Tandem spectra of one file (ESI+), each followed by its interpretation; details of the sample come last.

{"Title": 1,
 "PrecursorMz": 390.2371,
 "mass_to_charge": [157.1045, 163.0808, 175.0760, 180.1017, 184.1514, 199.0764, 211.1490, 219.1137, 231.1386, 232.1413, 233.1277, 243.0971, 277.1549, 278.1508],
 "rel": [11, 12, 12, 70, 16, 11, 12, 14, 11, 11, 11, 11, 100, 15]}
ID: Likely formula C21H31N3O4 ([M+H]+, ion C21H32N3O4+). A better scan would help confirm this. (p = 0.87). Retention time: 220 s.
Assigned peaks: 278.1508: C14H20N3O3+ loss of C7H12O; 277.1549: C15H21N2O3+ loss of C6H11NO; 233.1277: C13H17N2O2+ loss of C8H15NO2; 231.1386: C15H19O2+ loss of C6H13N3O2; 219.1137: C12H15N2O2+ loss of C9H17NO2; 211.1490: C16H19+ loss of C5H13N3O4; 199.0764: C13H11O2+ loss of C8H21N3O2; 180.1017: C10H14NO2+; 175.0760: C11H11O2+
Structure candidates for C21H31N3O4 [M+H]+, most likely first: COC(=O)C(Cc1ccccc1)NC(=O)C1CCCN1C(=O)C(N)CC(C)C (in silico) (0.05); CCC(C)C(N)C(=O)N1CCCC1C(=O)NC(Cc1ccccc1)C(=O)OC (in silico) (0.05); none of these (0.90)

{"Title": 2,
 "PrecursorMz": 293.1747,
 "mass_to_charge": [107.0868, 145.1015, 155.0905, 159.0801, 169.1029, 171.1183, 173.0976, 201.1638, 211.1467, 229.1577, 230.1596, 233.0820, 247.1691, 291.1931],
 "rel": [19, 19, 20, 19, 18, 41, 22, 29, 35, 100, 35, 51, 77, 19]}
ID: Mass differences fit CH2O2 to 247.1691. Low-mass fragments fit 145.1015 C11H13+. Retention time: 244 s.

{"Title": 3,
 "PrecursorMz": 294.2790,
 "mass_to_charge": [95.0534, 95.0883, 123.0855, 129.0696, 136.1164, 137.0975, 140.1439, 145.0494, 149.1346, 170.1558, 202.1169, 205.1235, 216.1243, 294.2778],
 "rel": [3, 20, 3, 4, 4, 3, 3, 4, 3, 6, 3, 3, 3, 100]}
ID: Tentative composition C19H36NO+. Retention time: 275 s.

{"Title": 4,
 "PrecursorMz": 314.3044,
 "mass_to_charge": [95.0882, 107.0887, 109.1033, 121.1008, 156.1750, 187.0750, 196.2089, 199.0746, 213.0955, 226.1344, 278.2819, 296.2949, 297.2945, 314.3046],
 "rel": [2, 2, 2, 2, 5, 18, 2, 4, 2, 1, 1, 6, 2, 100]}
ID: Tentative composition C19H40NO2+. Retention time: 278 s.

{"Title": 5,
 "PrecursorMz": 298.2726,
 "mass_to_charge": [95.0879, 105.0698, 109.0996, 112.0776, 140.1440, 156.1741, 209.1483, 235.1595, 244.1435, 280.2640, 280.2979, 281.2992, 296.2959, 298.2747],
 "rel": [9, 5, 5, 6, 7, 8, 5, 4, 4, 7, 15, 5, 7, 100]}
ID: Tentative composition C18H36NO2+. Retention time: 291 s.

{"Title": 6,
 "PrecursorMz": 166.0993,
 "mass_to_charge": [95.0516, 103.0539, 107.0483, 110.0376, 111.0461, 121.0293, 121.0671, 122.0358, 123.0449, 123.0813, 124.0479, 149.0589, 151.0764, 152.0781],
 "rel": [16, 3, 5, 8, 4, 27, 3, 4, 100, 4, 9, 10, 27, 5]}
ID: Low-mass fragments fit 151.0764 C9H11O2+, 123.0449 C7H7O2+. Retention time: 324 s.

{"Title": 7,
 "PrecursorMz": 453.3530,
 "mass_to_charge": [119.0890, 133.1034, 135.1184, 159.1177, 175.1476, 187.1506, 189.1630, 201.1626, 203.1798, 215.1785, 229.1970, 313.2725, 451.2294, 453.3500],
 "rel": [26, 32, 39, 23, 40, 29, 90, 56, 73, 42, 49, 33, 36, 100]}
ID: Low-mass fragments fit 159.1177 C12H15+. Retention time: 360 s.

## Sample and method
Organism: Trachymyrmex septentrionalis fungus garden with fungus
Acquired on: maXis
This injection: extract: dichloromethane-methanol 2:1; material: fungus garden; method: C18 reverse phase, ESI positive, maXis Q-TOF; strain: JKS1884
Study: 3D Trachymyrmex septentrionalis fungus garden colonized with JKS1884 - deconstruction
